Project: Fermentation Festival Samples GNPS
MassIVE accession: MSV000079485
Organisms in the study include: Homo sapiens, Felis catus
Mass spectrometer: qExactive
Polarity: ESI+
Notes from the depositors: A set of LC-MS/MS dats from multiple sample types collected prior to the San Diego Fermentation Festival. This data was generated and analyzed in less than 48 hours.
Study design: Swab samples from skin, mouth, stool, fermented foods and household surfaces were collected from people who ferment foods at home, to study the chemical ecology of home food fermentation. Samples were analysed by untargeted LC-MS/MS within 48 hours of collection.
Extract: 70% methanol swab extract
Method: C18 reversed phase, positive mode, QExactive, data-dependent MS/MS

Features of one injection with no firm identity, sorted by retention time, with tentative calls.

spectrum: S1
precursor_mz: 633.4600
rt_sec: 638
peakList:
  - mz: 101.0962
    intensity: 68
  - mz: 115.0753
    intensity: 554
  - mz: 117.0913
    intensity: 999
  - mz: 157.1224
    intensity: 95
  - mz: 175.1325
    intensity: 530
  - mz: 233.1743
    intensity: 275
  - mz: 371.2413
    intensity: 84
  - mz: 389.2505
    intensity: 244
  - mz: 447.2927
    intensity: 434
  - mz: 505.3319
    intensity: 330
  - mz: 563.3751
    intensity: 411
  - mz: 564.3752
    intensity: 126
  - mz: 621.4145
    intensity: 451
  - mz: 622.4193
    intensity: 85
Low-mass fragments fit 157.1224 C9H17O2+, 117.0913 C6H13O2+, 115.0753 C6H11O2+, 101.0962 C6H13O+. No formula scored well. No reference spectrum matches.

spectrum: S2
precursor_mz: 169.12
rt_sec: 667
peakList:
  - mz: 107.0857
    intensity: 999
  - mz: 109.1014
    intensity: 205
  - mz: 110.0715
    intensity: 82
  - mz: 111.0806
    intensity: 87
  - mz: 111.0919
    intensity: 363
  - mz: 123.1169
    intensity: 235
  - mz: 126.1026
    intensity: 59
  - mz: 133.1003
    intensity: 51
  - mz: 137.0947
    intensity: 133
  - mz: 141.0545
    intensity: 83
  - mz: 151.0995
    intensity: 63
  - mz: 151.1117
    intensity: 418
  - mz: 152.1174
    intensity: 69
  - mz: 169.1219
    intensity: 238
Low-mass fragments fit 111.0919 C6H11N2+, 111.0806 C7H11O+. No formula scored well. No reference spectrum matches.

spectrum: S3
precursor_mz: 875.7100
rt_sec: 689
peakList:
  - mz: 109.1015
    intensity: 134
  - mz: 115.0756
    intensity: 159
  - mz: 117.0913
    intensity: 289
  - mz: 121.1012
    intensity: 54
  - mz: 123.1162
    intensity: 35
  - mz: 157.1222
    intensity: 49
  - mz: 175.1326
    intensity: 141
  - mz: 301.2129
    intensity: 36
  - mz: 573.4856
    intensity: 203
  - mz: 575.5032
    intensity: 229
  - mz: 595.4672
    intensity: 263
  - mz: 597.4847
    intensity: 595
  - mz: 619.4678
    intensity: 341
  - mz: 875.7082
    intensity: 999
Low-mass fragments fit 123.1162 C9H15+, 121.1012 C9H13+, 117.0913 C6H13O2+, 115.0756 C6H11O2+, 109.1015 C8H13+. No formula scored well. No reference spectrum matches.

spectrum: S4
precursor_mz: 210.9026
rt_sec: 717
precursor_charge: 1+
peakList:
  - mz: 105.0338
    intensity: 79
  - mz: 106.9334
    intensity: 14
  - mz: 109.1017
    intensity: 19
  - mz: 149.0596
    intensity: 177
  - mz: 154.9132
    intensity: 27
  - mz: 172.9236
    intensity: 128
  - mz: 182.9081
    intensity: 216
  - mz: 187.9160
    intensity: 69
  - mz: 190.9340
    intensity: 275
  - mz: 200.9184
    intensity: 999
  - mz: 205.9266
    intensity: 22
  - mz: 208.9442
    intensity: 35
Likely inorganic or metal-containing ion.
